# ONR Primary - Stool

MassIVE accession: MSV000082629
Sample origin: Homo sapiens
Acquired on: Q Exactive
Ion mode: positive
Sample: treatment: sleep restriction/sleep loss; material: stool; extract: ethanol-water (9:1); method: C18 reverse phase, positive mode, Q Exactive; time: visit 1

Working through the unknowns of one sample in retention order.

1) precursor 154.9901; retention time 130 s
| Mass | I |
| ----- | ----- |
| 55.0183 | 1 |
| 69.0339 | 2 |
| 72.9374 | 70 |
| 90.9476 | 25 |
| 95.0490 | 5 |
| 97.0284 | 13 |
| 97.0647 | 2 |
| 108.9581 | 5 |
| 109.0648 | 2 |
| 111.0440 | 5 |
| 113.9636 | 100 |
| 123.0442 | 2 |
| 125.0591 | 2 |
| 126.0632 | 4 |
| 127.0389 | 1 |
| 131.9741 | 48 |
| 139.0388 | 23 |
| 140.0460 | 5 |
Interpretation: Reads as inorganic or metal-containing ion. Confidence 0.80.

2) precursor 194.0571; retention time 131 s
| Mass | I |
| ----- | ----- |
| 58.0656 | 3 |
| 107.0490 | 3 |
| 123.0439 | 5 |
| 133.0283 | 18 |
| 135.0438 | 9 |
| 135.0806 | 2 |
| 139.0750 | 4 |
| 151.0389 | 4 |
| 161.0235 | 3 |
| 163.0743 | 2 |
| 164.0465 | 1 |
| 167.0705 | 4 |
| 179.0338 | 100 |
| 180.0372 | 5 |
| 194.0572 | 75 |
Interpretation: Likely calcium adduct ion: CaC4H14N2O4+. Confidence 0.63.

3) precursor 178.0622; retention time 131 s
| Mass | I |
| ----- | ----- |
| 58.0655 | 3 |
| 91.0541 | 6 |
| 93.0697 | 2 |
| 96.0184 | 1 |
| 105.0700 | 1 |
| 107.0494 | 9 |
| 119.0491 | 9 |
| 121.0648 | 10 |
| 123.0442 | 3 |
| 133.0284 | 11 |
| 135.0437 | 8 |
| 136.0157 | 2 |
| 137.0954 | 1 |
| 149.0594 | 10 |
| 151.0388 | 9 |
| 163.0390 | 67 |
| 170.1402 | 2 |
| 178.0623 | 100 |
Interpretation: By mass alone: 121.0648 C8H9O+, 107.0494 C7H7O+. Formula: undetermined. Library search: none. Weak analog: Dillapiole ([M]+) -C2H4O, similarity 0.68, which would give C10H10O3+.

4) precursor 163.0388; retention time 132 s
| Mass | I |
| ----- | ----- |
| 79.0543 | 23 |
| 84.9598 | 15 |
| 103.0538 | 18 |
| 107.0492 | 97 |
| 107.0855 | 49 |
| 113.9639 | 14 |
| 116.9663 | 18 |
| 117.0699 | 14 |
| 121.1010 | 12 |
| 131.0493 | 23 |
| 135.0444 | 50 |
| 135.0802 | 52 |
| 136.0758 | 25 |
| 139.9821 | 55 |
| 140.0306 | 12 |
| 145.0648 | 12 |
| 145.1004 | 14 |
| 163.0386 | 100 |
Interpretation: The ion is C9H7O3+.

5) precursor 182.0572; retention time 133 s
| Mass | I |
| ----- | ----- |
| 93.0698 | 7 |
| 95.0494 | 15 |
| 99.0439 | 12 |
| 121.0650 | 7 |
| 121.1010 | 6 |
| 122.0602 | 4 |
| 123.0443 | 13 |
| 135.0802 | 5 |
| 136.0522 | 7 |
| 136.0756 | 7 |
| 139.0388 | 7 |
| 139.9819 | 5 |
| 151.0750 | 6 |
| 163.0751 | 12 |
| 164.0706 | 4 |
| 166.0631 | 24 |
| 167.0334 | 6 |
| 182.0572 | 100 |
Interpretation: Mass differences fit CH2O2 to 136.0522. By mass alone: 139.0388 C7H7O3+, 123.0443 C7H7O2+, 121.0650 C8H9O+, 99.0439 C5H7O2+. Tentative formulas, best first: C5H13NO4P+ (score 0.20, explains 59%). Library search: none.

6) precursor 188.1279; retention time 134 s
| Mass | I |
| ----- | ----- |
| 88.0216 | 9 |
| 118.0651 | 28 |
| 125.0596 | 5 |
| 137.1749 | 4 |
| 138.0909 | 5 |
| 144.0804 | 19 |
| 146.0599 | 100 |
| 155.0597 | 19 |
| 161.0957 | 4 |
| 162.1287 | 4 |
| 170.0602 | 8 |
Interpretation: The ion is C9H18NO3+. This scan alone may not settle the call. Some main peaks are unassigned, so the spectrum may be mixed.

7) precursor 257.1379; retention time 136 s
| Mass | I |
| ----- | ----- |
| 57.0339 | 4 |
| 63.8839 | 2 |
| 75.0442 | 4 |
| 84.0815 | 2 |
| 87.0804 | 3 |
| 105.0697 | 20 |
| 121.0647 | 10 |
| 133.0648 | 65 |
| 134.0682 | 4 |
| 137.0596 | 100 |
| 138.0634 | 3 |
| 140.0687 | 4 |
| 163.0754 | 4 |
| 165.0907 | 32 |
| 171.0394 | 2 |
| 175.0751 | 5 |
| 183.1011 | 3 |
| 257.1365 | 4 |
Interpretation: [M+H]+ of C13H20O5; best candidate, uncertain: 2-[4-(3-Hydroxypropyl)-2-methoxyphenoxy]-1,3-propanediol, COc1cc(CCCO)ccc1OC(CO)CO. Class: Phenol ethers. Confidence 0.64.
Annotated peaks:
57.0339 C3H5O+
105.0697 C8H9+
121.0647 C8H9O+
133.0648 C9H9O+
137.0596 C8H9O2+
163.0754 C10H11O2+ (loss of C3H10O3)
165.0907 C10H13O2+ (loss of C3H8O3)
175.0751 C11H11O2+ (loss of C2H10O3)
257.1365 precursor
Ranked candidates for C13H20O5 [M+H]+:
2-[4-(3-Hydroxypropyl)-2-methoxyphenoxy]-1,3-propanediol, COc1cc(CCCO)ccc1OC(CO)CO 0.64
not listed 0.36

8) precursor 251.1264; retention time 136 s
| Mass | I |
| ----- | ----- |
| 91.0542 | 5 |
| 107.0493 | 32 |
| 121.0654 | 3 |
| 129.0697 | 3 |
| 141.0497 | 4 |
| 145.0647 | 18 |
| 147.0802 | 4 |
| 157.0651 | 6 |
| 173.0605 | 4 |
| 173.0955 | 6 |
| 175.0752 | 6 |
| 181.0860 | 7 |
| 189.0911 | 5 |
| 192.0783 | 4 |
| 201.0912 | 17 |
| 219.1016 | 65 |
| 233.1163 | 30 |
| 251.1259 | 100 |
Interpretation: Mass differences fit H2O to 233.1163, CH4O to 219.1016. By mass alone: 129.0697 C10H9+, 107.0493 C7H7O+, 91.0542 C7H7+. Formula: undetermined. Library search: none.

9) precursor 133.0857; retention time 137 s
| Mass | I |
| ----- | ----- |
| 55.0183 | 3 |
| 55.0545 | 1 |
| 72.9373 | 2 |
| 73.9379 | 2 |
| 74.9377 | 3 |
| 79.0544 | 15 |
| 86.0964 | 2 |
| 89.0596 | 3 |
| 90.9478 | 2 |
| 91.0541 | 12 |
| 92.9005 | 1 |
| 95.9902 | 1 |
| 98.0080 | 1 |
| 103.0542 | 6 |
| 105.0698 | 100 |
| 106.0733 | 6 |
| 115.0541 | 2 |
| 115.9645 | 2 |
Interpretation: The ion is C6H13O3+. This scan alone may not settle the call. Some main peaks are unassigned, so the spectrum may be mixed.

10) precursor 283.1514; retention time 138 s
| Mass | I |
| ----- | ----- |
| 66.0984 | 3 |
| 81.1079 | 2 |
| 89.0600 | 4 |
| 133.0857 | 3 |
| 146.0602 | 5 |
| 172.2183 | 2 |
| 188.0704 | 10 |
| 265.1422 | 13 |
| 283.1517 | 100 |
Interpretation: Best ion formula, uncertain: C13H24NaO5+. The call may need more than this one scan.

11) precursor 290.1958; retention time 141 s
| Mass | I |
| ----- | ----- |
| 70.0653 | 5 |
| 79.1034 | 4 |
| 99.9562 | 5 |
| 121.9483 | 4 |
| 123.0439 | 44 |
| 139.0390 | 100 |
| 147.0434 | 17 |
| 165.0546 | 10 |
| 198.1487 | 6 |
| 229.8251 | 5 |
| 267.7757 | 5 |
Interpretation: Best ion formula, uncertain: C14H28NO5+. This scan alone may not settle the call. Confidence 0.90.
Annotated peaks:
70.0653 C4H8N+
123.0439 C7H7O2+
139.0390 C7H7O3+
147.0434 C9H7O2+
198.1487 C11H20NO2+ (loss of C3H8O3)

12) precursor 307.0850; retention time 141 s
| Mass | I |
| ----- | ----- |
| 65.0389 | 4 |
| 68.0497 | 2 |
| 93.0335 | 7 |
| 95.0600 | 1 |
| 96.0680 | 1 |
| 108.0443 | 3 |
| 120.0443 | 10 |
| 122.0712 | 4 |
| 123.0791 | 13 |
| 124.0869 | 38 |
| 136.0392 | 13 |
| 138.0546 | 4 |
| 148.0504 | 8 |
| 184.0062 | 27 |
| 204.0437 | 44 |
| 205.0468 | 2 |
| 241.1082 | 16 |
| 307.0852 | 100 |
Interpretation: [M+H]+ of C13H14N4O3S, probably Cc1cc(C)nc(NS(=O)(=O)c2ccc(NC=O)cc2)n1. Class: Benzene and substituted derivatives. Confidence 0.73.
Annotated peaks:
65.0389 C5H5+
68.0497 C4H6N+
93.0335 C6H5O+
108.0443 C6H6NO+
120.0443 C7H6NO+
122.0712 C6H8N3+
123.0791 C6H9N3+•
124.0869 C6H10N3+
136.0392 C7H6NO2+
138.0546 C7H8NO2+
148.0504 C7H6N3O+
184.0062 C7H6NO3S+
204.0437 C6H10N3O3S+
241.1082 C13H13N4O+ (loss of H2O2S)
307.0852 precursor
Ranked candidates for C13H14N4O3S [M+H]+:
Cc1cc(C)nc(NS(=O)(=O)c2ccc(NC=O)cc2)n1 0.73
not listed 0.27

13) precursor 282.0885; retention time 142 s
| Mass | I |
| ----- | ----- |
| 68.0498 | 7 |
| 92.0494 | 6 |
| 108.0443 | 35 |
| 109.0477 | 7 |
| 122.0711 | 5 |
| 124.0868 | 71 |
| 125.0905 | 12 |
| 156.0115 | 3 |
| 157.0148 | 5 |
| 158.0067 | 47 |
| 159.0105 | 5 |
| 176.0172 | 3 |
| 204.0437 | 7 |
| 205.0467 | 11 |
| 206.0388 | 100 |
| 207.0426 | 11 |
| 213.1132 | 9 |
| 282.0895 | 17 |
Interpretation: By mass alone: 124.0868 C6H10N3+, 108.0443 C6H6NO+, 92.0494 C6H6N+, 68.0498 C4H6N+. Formula: undetermined. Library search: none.

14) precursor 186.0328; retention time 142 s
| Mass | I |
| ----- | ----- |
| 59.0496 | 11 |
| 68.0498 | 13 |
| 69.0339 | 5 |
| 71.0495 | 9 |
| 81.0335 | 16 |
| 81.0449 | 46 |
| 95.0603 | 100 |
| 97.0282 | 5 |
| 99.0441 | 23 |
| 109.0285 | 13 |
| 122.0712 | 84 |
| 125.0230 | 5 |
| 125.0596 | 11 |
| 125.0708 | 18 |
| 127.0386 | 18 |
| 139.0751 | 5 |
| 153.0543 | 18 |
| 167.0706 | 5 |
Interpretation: The ion is C6H8N3O2S+. This scan alone may not settle the call. Confidence 0.98.
Annotated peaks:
59.0496 C3H7O+
68.0498 C4H6N+
69.0339 C4H5O+
71.0495 C4H7O+
81.0335 C5H5O+
81.0449 C4H5N2+
95.0603 C5H7N2+ (loss of CHNO2S)
97.0282 C5H5O2+ (loss of CH3N3S)
99.0441 C5H7O2+ (loss of CHN3S)
122.0712 C6H8N3+ (loss of O2S)
127.0386 C4H5N3O2+•

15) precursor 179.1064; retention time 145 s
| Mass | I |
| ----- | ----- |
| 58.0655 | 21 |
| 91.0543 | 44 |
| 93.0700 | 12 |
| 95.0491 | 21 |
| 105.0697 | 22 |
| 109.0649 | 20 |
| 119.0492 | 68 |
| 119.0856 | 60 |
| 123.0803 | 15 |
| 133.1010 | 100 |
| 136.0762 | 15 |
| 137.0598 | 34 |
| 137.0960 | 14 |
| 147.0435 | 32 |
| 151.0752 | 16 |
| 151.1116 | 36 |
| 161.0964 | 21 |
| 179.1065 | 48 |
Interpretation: Likely formula C11H14O2 ([M+H]+, ion C11H15O2+). Confidence 0.71.
Annotated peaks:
91.0543 C7H7+ (loss of C4H8O2)
93.0700 C7H9+ (loss of C4H6O2)
95.0491 C6H7O+ (loss of C5H8O)
105.0697 C8H9+ (loss of C3H6O2)
109.0649 C7H9O+ (loss of C4H6O)
119.0492 C8H7O+ (loss of C3H8O)
119.0856 C9H11+ (loss of C2H4O2)
123.0803 C8H11O+ (loss of C3H4O)
133.1010 C10H13+ (loss of CH2O2)
137.0598 C8H9O2+ (loss of C3H6)
137.0960 C9H13O+ (loss of C2H2O)
151.0752 C9H11O2+ (loss of C2H4)
151.1116 C10H15O+ (loss of CO)
161.0964 C11H13O+ (loss of H2O)
179.1065 precursor
Ranked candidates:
Loliolide, CC1(C)CC(O)CC2(C)OC(=O)C=C12 as [M+H-H2O]+ 0.19
4a,7-dimethyl-6,8a-dihydro-5H-chromen-2-one, CC1=CC2OC(=O)C=CC2(C)CC1 as [M+H]+ 0.04
not listed 0.77

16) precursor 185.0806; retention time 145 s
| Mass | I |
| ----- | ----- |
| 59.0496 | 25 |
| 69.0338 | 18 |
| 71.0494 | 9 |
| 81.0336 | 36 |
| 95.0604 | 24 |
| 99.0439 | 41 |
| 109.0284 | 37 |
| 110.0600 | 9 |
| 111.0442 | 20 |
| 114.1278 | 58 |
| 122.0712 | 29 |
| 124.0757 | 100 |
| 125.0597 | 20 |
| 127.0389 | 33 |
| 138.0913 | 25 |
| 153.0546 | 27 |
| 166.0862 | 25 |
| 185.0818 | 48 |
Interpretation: The ion is C9H13O4+.

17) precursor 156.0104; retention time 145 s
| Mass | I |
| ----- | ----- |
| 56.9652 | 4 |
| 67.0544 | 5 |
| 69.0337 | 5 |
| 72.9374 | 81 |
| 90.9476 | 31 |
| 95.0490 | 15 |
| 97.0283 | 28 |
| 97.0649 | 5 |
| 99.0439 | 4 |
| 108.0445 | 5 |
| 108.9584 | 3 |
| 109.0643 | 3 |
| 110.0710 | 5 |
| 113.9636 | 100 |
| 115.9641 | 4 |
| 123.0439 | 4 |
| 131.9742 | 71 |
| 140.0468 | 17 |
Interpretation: Likely iron adduct ion: FeC5H10NO+. Confidence 0.97.

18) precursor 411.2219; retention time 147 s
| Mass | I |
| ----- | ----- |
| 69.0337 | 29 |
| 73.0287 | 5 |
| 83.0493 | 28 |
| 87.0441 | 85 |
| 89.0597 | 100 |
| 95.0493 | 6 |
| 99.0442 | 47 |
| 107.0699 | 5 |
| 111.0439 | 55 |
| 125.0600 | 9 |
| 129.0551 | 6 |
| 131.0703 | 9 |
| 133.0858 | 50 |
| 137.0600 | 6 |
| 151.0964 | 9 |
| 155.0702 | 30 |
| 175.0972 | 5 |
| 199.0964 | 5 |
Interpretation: Likely formula C18H34O10 ([M+H]+, ion C18H35O10+). Confidence 0.88.
Annotated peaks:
69.0337 C4H5O+
73.0287 C3H5O2+
83.0493 C5H7O+
87.0441 C4H7O2+
89.0597 C4H9O2+
95.0493 C6H7O+
99.0442 C5H7O2+
107.0699 C4H11O3+
111.0439 C6H7O2+
125.0600 C7H9O2+
129.0551 C6H9O3+
131.0703 C6H11O3+
133.0858 C6H13O3+
137.0600 C8H9O2+
151.0964 C6H15O4+
155.0702 C8H11O3+
175.0972 C8H15O4+
199.0964 C10H15O4+
Ranked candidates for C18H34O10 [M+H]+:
OCCOCCOCCOC1COC2C(OCCOCCOCCO)COC12 (in silico) 0.10
not listed 0.90

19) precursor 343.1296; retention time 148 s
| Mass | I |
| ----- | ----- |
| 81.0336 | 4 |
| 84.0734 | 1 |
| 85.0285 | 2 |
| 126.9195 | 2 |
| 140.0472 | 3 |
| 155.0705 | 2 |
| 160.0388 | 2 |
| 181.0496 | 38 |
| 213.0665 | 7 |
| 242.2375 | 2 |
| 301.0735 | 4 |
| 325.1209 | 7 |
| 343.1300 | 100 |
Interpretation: By mass alone: 155.0705 C8H11O3+, 81.0336 C5H5O+. Tentative formulas, best first: C18H19N2O5+ (score 0.24, explains 66%). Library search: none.

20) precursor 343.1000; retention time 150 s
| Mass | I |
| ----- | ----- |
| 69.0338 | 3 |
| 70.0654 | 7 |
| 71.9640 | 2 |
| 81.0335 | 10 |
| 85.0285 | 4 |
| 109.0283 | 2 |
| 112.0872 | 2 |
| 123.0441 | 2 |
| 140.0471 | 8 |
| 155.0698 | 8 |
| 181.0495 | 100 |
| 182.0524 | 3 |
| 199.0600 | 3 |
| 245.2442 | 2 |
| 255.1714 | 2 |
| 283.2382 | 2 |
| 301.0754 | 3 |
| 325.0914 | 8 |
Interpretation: [M+H-H2O]+ of C15H20O10; a weak lead is COc1cc(C(=O)OCC2OC(O)C(O)C(O)C2O)cc(OC)c1O or something close to it. Class: Tannins. Confidence 0.53.
Annotated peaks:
81.0335 C5H5O+
85.0285 C4H5O2+
155.0698 C8H11O3+
181.0495 C9H9O4+
325.0914 C15H17O8+ (loss of H2O)
Ranked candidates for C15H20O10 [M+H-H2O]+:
COc1cc(C(=O)OCC2OC(O)C(O)C(O)C2O)cc(OC)c1O 0.37
Benzoic acid + 1O, 2MeO, O-Hex, COc1cc(C(=O)OC2OC(CO)C(O)C(O)C2O)cc(OC)c1O 0.04
not listed 0.59

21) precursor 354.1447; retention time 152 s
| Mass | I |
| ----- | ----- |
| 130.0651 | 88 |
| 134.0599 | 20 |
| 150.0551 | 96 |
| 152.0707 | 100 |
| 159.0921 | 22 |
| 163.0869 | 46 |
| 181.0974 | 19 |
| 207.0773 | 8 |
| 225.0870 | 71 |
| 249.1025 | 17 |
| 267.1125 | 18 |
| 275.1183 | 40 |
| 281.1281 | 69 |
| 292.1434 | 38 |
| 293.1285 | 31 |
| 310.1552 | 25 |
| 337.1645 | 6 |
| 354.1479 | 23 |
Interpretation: Likely formula C19H19N3O4 ([M+H]+, ion C19H20N3O4+). Confidence 0.86.
Annotated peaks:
130.0651 C9H8N+
134.0599 C8H8NO+
150.0551 C8H8NO2+
152.0707 C8H10NO2+
159.0921 C10H11N2+
163.0869 C9H11N2O+
181.0974 C9H13N2O2+
207.0773 C10H11N2O3+
225.0870 C10H13N2O4+
249.1025 C16H13N2O+
267.1125 C16H15N2O2+ (loss of C3H5NO2)
275.1183 C18H15N2O+ (loss of CH5NO3)
281.1281 C17H17N2O2+ (loss of C2H3NO2)
292.1434 C18H18N3O+ (loss of CH2O3)
293.1285 C18H17N2O2+ (loss of CH3NO2)
310.1552 C18H20N3O2+ (loss of CO2)
354.1479 precursor
Ranked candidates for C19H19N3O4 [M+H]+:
Cc1ncc(CO)c(C2NC(C(=O)O)Cc3c2[nH]c2ccccc32)c1O 0.46
Cc1ncc(CO)c(C=NC(Cc2c[nH]c3ccccc23)C(=O)O)c1O 0.09
O=C(O)C1=CC(=CC=NC(Cc2c[nH]c3ccccc23)C(=O)O)CCN1 0.03
not listed 0.42

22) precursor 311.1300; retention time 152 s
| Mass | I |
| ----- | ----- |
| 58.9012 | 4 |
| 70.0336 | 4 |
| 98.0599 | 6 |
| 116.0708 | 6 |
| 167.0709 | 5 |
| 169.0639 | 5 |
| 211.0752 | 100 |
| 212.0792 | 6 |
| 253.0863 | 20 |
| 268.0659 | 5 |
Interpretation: By mass alone: 98.0599 C5H8NO+. Formula: undetermined. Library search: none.

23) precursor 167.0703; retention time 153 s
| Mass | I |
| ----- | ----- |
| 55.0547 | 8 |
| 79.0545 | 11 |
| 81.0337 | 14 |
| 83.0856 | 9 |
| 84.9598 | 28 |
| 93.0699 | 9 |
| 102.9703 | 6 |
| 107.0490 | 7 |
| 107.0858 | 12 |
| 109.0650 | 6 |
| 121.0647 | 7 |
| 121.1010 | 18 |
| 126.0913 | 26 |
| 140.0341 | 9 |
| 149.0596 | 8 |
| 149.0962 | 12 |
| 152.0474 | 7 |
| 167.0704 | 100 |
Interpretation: The ion is C9H11O3+. Confidence 0.96.
Annotated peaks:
55.0547 C4H7+
79.0545 C6H7+ (loss of C3H4O3)
81.0337 C5H5O+ (loss of C4H6O2)
83.0856 C6H11+ (loss of C3O3)
93.0699 C7H9+ (loss of C2H2O3)
107.0490 C7H7O+ (loss of C2H4O2)
109.0650 C7H9O+ (loss of C2H2O2)
121.0647 C8H9O+ (loss of CH2O2)
149.0596 C9H9O2+ (loss of H2O)
152.0474 C8H8O3+•
167.0704 precursor
Ranked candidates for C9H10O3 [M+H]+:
methyltetrahydrophthalic anhydride, CC12CC=CCC1C(=O)OC2=O 0.08
2,4-Dimethoxybenzaldehyde, COc1ccc(C=O)c(OC)c1 0.03
not listed 0.89

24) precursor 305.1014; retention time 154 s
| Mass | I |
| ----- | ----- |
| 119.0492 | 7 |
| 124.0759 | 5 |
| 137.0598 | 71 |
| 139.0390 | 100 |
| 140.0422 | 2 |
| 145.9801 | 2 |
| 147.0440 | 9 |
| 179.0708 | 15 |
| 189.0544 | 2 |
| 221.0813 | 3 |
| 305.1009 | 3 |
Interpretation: [M+H]+ of C16H16O6; best candidate, uncertain: Symplocosidin, COc1cc(C2Oc3cc(O)cc(O)c3CC2O)ccc1O. Class: Flavonoids. Confidence 0.58.
Annotated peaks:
119.0492 C8H7O+
137.0598 C8H9O2+
139.0390 C7H7O3+
147.0440 C9H7O2+
179.0708 C10H11O3+
305.1009 precursor
Ranked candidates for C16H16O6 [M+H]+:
Symplocosidin, COc1cc(C2Oc3cc(O)cc(O)c3CC2O)ccc1O 0.58
4'-O-Methylcatechin, COc1ccc(C2Oc3cc(O)cc(O)c3CC2O)cc1O 0.10
not listed 0.32

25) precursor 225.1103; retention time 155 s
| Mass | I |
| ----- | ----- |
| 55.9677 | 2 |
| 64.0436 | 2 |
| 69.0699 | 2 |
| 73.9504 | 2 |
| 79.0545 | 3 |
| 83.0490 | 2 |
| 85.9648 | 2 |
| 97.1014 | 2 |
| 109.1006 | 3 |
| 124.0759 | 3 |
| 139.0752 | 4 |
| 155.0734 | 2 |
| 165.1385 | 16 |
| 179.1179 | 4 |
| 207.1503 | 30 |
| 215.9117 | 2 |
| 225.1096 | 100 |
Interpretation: By mass alone: 97.1014 C7H13+, 83.0490 C5H7O+, 69.0699 C5H9+. Formula: undetermined. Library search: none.
